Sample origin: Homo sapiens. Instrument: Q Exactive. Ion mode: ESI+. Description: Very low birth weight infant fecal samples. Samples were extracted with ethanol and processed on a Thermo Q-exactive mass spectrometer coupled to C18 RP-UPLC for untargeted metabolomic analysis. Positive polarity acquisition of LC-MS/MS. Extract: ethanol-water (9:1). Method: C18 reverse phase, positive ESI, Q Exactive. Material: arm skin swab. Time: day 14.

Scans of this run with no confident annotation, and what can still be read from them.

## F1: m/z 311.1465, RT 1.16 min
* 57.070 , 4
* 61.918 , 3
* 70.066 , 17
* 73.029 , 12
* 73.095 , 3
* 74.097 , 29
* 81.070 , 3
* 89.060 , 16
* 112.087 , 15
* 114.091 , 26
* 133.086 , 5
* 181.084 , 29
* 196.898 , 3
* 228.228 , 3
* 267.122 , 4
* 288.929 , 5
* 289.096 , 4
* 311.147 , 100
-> By mass alone: 89.060 C4H9O2+, 81.070 C6H9+, 74.097 C4H12N+, 73.029 C3H5O2+, 70.066 C4H8N+, 57.070 C4H9+.

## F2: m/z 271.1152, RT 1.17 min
* 84.960 , 6
* 87.044 , 29 [C4H7O2+]
* 89.060 , 23 [C4H9O2+]
* 103.039 , 32 [C4H7O3+]
* 114.092 , 100
* 121.086 , 6 [C5H13O3+]
* 131.070 , 12 [C6H11O3+]
* 133.086 , 19 [C6H13O3+]
* 192.911 , 4
* 207.123 , 13 [C9H19O5+ loss of C2HNaO]
* 219.123 , 6 [C10H19O5+ loss of CHNaO]
* 235.118 , 5 [C10H19O6+ loss of CHNa]
* 243.054 , 2
* 248.901 , 4
* 253.128 , 14
* 271.115 , 74 [C11H20NaO6+ precursor]
-> Tentative composition C11H20NaO6+. This scan alone may not settle the call.

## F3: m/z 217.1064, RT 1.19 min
* 71.050 , 23 [C4H7O+]
* 86.060 , 35
* 95.049 , 38 [C6H7O+]
* 111.044 , 30 [C6H7O2+]
* 111.081 , 33 [C7H11O+]
* 123.081 , 30 [C8H11O+ loss of C2H6O4]
* 135.081 , 31 [C9H11O+ loss of CH6O4]
* 139.075 , 21 [C8H11O2+ loss of C2H6O3]
* 153.092 , 27 [C9H13O2+ loss of CH2O2 + H2O]
* 155.070 , 50 [C8H11O3+ loss of C2H6O2]
* 172.133 , 68
* 173.081 , 28 [C8H13O4+ loss of C2H4O]
* 181.086 , 53 [C10H13O3+ loss of 2 H2O]
* 183.066 , 77 [C9H11O4+ loss of CH6O]
* 183.102 , 40
* 194.944 , 52
* 199.096 , 36 [C10H15O4+ loss of H2O]
* 217.106 , 100 [C10H17O5+ precursor]
-> Tentative composition C10H17O5+. This scan alone may not settle the call.

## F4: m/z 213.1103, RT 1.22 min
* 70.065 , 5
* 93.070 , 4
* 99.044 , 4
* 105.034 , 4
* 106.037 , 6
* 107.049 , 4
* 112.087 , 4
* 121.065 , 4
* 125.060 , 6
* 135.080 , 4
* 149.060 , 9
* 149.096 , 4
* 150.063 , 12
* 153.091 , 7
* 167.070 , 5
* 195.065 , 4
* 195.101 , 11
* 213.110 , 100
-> Precursor loses H2O to 195.101. By mass alone: 112.087 C5H10N3+, 93.070 C7H9+, 70.065 C4H8N+.

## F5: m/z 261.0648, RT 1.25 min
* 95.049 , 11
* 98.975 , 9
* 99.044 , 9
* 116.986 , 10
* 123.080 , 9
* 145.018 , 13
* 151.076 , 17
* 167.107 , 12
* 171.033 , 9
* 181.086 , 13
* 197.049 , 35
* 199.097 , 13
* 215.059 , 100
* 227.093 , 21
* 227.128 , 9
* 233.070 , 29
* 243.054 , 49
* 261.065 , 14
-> Likely metal adduct ion.

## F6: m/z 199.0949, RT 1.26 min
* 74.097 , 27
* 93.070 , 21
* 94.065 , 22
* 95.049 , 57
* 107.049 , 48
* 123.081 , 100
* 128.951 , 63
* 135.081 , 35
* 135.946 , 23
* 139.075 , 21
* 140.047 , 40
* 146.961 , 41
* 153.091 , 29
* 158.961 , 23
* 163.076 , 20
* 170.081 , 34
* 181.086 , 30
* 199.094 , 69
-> By mass alone: 94.065 C6H8N+, 93.070 C7H9+.

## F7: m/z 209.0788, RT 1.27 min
* 71.049 , 5 [C4H7O+]
* 84.960 , 12
* 87.044 , 10 [C4H7O2+]
* 99.044 , 5 [C5H7O2+]
* 102.970 , 3
* 107.086 , 4 [C8H11+]
* 109.065 , 7 [C7H9O+]
* 121.101 , 3
* 123.081 , 8 [C8H11O+ loss of CH3NaO3]
* 133.101 , 3
* 143.997 , 4
* 149.060 , 4 [C9H9O2+ loss of H5NaO2]
* 149.096 , 5
* 151.076 , 8 [C9H11O2+ loss of H3NaO2]
* 151.112 , 6
* 155.107 , 6
* 184.970 , 5
* 209.079 , 100 [C9H14NaO4+ precursor]
-> Likely formula C9H14O4 ([M+Na]+, ion C9H14NaO4+). Another ion of the same compound would help confirm this.

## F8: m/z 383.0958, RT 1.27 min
* 57.034 , 3
* 58.062 , 3
* 70.066 , 4
* 73.029 , 6 [C3H5O2+]
* 85.029 , 16 [C4H5O2+]
* 97.029 , 43 [C5H5O2+]
* 115.039 , 22 [C5H7O3+]
* 127.039 , 6 [C6H7O3+]
* 140.068 , 19
* 157.050 , 100 [C7H9O4+]
* 175.060 , 5 [C7H11O5+]
* 181.083 , 27 [C8H14NaO3+]
* 185.042 , 58 [C6H10NaO5+]
* 217.071 , 21 [C9H13O6+]
* 221.043 , 30 [C9H10NaO5+]
* 225.110 , 88
* 226.113 , 8
* 383.095 , 55 [C15H20NaO10+ precursor]
-> Likely formula C15H20O10 ([M+Na]+, ion C15H20NaO10+).

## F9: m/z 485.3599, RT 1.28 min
* 76.064 , 4
* 84.889 , 4
* 102.091 , 100 [C5H12NO+]
* 140.068 , 12
* 184.170 , 42 [C11H22NO+]
* 225.111 , 7
* 287.042 , 12
* 305.360 , 5
* 315.040 , 6
* 327.038 , 8
* 350.916 , 6
* 357.005 , 5
* 485.359 , 89 [C26H49N2O6+ precursor]
-> Tentative composition C26H49N2O6+. This scan alone may not settle the call.
Possible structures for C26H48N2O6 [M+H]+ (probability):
- CC1(C)CC(OC(=O)CCC(=O)OC2CC(C)(C)N(CCO)C(C)(C)C2)CC(C)(C)N1CCO, p=0.30
- CCON1C(C)(C)CC(OC(=O)CCC(=O)OC2CC(C)(C)N(OCC)C(C)(C)C2)CC1(C)C, p=0.12
- CC(O)N1C(C)(C)CC(OC(=O)CCC(=O)OC2CC(C)(C)N(C(C)O)C(C)(C)C2)CC1(C)C, p=0.08
- something else, p=0.50

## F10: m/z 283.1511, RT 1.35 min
* 70.066 , 1
* 73.029 , 2 [C3H5O2+]
* 87.044 , 1 [C4H7O2+]
* 89.060 , 9 [C4H9O2+]
* 99.044 , 1 [C5H7O2+]
* 133.086 , 5 [C6H13O3+]
* 163.075 , 2 [C10H11O2+]
* 177.112 , 2 [C8H17O4+]
* 183.100 , 1 [C8H16NaO3+]
* 215.059 , 3
* 225.075 , 1
* 225.111 , 2 [C10H18NaO4+ loss of C3H6O]
* 239.149 , 4
* 243.055 , 1
* 261.063 , 1
* 265.105 , 2
* 265.142 , 2 [C13H22NaO4+ loss of H2O]
* 283.151 , 100 [C13H24NaO5+ precursor]
-> Tentative composition C13H24NaO5+. This scan alone may not settle the call.

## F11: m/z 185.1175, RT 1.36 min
* 81.070 , 19 [C6H9+]
* 84.960 , 100
* 85.065 , 80 [C5H9O+]
* 97.065 , 28 [C6H9O+ loss of C4H8O2]
* 99.044 , 29 [C5H7O2+ loss of C5H10O]
* 102.970 , 18
* 107.086 , 51 [C8H11+ loss of C2H6O3]
* 109.065 , 62 [C7H9O+ loss of C3H8O2]
* 111.081 , 18 [C7H11O+ loss of C3H6O2]
* 117.980 , 34
* 121.101 , 23 [C9H13+ loss of CH2O2 + H2O]
* 123.081 , 24 [C8H11O+ loss of C2H6O2]
* 124.084 , 22
* 125.060 , 31 [C7H9O2+ loss of C3H8O]
* 125.096 , 39 [C8H13O+ loss of C2H4O2]
* 143.997 , 26
* 149.096 , 30 [C10H13O+ loss of 2 H2O]
* 167.107 , 53 [C10H15O2+ loss of H2O]
-> Likely formula C10H16O3 ([M+H]+, ion C10H17O3+).

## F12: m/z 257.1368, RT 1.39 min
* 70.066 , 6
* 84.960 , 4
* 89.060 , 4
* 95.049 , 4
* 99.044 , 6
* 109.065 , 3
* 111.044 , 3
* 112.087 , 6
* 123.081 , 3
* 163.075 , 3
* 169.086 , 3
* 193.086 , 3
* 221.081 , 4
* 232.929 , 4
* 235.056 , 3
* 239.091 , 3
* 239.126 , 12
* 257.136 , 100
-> Precursor loses H2O to 239.126. By mass alone: 99.044 C5H7O2+, 89.060 C4H9O2+, 70.066 C4H8N+.

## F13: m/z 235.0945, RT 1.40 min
* 97.065 , 12 [C6H9O+]
* 99.044 , 14 [C5H7O2+]
* 107.086 , 12 [C8H11+]
* 124.076 , 17
* 125.096 , 17 [C8H13O+]
* 137.060 , 19 [C8H9O2+ loss of C3H7NaO2]
* 139.076 , 13 [C8H11O2+ loss of C3H5NaO2]
* 141.091 , 11 [C8H13O2+ loss of C3H3NaO2]
* 153.091 , 26 [C9H13O2+ loss of C2H3NaO2]
* 155.070 , 14 [C8H11O3+ loss of C3H5NaO]
* 155.107 , 28 [C9H15O2+ loss of C2HNaO2]
* 163.076 , 12 [C10H11O2+ loss of CH5NaO2]
* 179.107 , 16
* 181.086 , 46 [C10H13O3+ loss of CH3NaO]
* 195.063 , 38 [C8H12NaO4+ loss of C3H4]
* 199.097 , 32 [C10H15O4+ loss of CHNa]
* 201.076 , 25
* 235.094 , 100 [C11H16NaO4+ precursor]
-> Likely formula C11H16O4 ([M+Na]+, ion C11H16NaO4+). This scan alone may not settle the call.

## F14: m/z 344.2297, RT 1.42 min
* 69.034 , 7 [C4H5O+]
* 85.029 , 8 [C4H5O2+]
* 87.044 , 75 [C4H7O2+]
* 89.060 , 9 [C4H9O2+]
* 97.029 , 8 [C5H5O2+]
* 105.034 , 75 [C7H5O+]
* 106.037 , 7
* 131.071 , 7 [C6H11O3+]
* 155.071 , 7 [C8H11O3+]
* 163.076 , 100 [C10H11O2+]
* 164.079 , 21
* 175.097 , 25 [C8H15O4+]
* 175.120 , 7
* 181.050 , 65
* 182.053 , 8
* 241.076 , 10
* 246.945 , 7
* 263.149 , 12 [C12H23O6+ loss of C2H11NO2]
-> Likely heptaethylene glycol, OCCOCCOCCOCCOCCOCCOCCO (C14H30O8, [M+NH4]+).
Possible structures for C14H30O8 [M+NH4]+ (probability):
- heptaethylene glycol, OCCOCCOCCOCCOCCOCCOCCO, p=0.70
- something else, p=0.30

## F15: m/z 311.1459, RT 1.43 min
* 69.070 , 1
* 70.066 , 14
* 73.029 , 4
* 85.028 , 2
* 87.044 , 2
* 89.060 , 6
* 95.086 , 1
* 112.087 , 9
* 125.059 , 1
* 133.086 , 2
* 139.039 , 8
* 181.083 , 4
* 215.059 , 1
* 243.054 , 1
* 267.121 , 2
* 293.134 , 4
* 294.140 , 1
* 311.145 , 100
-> Precursor loses H2O to 293.134. By mass alone: 95.086 C7H11+, 89.060 C4H9O2+, 87.044 C4H7O2+, 85.028 C4H5O2+, 73.029 C3H5O2+, 70.066 C4H8N+, 69.070 C5H9+.

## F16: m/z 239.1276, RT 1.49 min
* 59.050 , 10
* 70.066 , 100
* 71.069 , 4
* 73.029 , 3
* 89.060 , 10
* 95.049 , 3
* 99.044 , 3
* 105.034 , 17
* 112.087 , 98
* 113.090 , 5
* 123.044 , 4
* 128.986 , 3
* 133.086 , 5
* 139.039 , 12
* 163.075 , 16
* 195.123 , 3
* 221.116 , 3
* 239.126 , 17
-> By mass alone: 89.060 C4H9O2+, 70.066 C4H8N+, 59.050 C3H7O+.

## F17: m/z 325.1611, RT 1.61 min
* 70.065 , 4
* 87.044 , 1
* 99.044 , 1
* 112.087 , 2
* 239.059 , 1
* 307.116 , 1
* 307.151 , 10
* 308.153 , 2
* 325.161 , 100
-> Candidate ion formulas, none certain: C12H25N2O8+ (60% of fragment height). Top candidate: [M+H]+ of C12H24N2O8. Assuming C12H25N2O8+: peaks explained: 307.151 C12H23N2O7+, 99.044 C5H7O2+, 87.044 C4H7O2+, 70.065 C4H8N+. Precursor loses H2O to 307.151.

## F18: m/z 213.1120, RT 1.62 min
* 85.065 , 33 [C5H9O+]
* 93.070 , 40 [C7H9+]
* 95.049 , 29 [C6H7O+]
* 95.086 , 50 [C7H11+]
* 107.049 , 26 [C7H7O+]
* 107.086 , 31 [C8H11+]
* 109.065 , 21 [C7H9O+]
* 125.096 , 21 [C8H13O+ loss of C3H4O3]
* 129.055 , 31 [C6H9O3+ loss of C5H8O]
* 135.080 , 100 [C9H11O+ loss of C2H6O3]
* 140.047 , 38 [C7H8O3+•]
* 149.096 , 27 [C10H13O+ loss of CH2O2 + H2O]
* 153.091 , 60 [C9H13O2+ loss of C2H4O2]
* 155.070 , 65 [C8H11O3+ loss of C3H6O]
* 163.039 , 40
* 167.107 , 26 [C10H15O2+ loss of CH2O2]
* 177.091 , 20 [C11H13O2+ loss of 2 H2O]
* 195.102 , 40 [C11H15O3+ loss of H2O]
-> Composition C11H17O4+; not identified further. This scan alone may not settle the call.

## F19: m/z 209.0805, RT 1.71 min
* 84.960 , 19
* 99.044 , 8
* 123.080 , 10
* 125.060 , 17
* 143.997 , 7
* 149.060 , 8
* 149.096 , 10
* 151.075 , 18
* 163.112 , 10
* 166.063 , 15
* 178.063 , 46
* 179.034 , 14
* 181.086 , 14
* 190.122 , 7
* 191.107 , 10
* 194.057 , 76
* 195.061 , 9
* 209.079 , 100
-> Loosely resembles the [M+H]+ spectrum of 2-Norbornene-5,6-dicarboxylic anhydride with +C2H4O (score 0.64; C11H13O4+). Candidate ion formulas, none certain: C11H13O4+ (74% of fragment height). Assuming C11H13O4+: main product ions: 181.086 C10H13O3+, 179.034 C9H7O4+, 151.075 C9H11O2+, 149.060 C9H9O2+, 125.060 C7H9O2+, 123.080 C8H11O+, 99.044 C5H7O2+. Precursor loses CO to 181.086, C2H4O2 to 149.060, C3H2O3 to 123.080.

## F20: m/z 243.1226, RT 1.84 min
* 81.070 , 21 [C6H9+]
* 95.049 , 51 [C6H7O+]
* 95.086 , 28 [C7H11+]
* 99.044 , 30 [C5H7O2+]
* 101.060 , 19 [C5H9O2+]
* 105.070 , 18 [C8H9+]
* 107.086 , 20 [C8H11+]
* 109.065 , 18 [C7H9O+]
* 123.080 , 100 [C8H11O+]
* 125.096 , 22 [C8H13O+]
* 141.091 , 19 [C8H13O2+]
* 143.107 , 16 [C8H15O2+]
* 149.096 , 50 [C10H13O+ loss of C2H6O4]
* 151.075 , 32 [C9H11O2+ loss of C3H8O3]
* 153.091 , 28 [C9H13O2+ loss of C3H6O3]
* 187.096 , 16 [C9H15O4+ loss of C3H4O]
* 207.138 , 54
* 243.123 , 20 [C12H19O5+ precursor]
-> Likely formula C12H18O5 ([M+H]+, ion C12H19O5+).

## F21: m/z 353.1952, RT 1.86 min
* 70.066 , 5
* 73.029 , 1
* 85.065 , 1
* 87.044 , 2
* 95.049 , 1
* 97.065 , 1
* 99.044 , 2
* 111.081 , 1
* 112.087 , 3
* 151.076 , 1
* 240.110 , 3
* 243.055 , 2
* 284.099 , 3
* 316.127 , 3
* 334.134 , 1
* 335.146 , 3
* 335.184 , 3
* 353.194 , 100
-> Precursor loses H2O to 335.184. By mass alone: 111.081 C7H11O+, 87.044 C4H7O2+, 73.029 C3H5O2+, 70.066 C4H8N+.

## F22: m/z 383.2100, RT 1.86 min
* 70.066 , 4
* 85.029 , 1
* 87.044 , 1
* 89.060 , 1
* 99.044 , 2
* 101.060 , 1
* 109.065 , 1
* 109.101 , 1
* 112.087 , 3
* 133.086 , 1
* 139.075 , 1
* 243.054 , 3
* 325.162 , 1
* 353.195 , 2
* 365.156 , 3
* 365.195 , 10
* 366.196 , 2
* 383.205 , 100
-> By mass alone: 133.086 C6H13O3+, 109.101 C8H13+, 89.060 C4H9O2+, 87.044 C4H7O2+, 85.029 C4H5O2+, 70.066 C4H8N+.

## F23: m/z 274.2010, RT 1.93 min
* 83.086 , 25 [C6H11+]
* 95.049 , 22 [C6H7O+]
* 95.086 , 23 [C7H11+]
* 99.044 , 45 [C5H7O2+]
* 109.065 , 22 [C7H9O+]
* 111.081 , 23 [C7H11O+]
* 123.081 , 32 [C8H11O+]
* 135.081 , 22 [C9H11O+]
* 141.091 , 24 [C8H13O2+]
* 153.091 , 33
* 169.086 , 53
* 179.107 , 22 [C11H15O2+ loss of C3H13NO2]
* 181.086 , 100
* 195.102 , 24
* 211.133 , 34 [C12H19O3+ loss of C2H9NO]
* 221.118 , 36
* 237.112 , 22
* 239.128 , 59
-> Tentative composition C14H28NO4+.

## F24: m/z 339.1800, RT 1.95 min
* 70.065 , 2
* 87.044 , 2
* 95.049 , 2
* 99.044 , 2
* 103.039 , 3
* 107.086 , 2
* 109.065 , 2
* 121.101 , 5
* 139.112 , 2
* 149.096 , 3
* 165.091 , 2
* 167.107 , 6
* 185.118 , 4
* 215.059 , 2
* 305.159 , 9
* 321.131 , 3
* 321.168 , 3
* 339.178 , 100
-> Precursor loses H2O to 321.168. By mass alone: 139.112 C9H15O+, 121.101 C9H13+, 107.086 C8H11+, 103.039 C4H7O3+, 87.044 C4H7O2+, 70.065 C4H8N+.

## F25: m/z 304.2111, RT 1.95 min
* 99.044 , 100 [C5H7O2+]
* 109.065 , 27 [C7H9O+]
* 121.101 , 28 [C9H13+]
* 123.080 , 27 [C8H11O+]
* 125.060 , 30 [C7H9O2+]
* 137.060 , 41 [C8H9O2+]
* 141.091 , 42 [C8H13O2+]
* 149.096 , 30 [C10H13O+]
* 163.112 , 24 [C11H15O+]
* 167.107 , 24 [C10H15O2+]
* 181.049 , 34
* 205.123 , 36 [C13H17O2+ loss of C2H13NO3]
* 223.133 , 75 [C13H19O3+ loss of C2H11NO2]
* 229.075 , 22
* 241.143 , 43 [C13H21O4+ loss of C2H9NO]
* 251.128 , 60
* 268.126 , 28
* 269.138 , 60
-> Tentative composition C15H30NO5+. Another ion of the same compound would help confirm this.
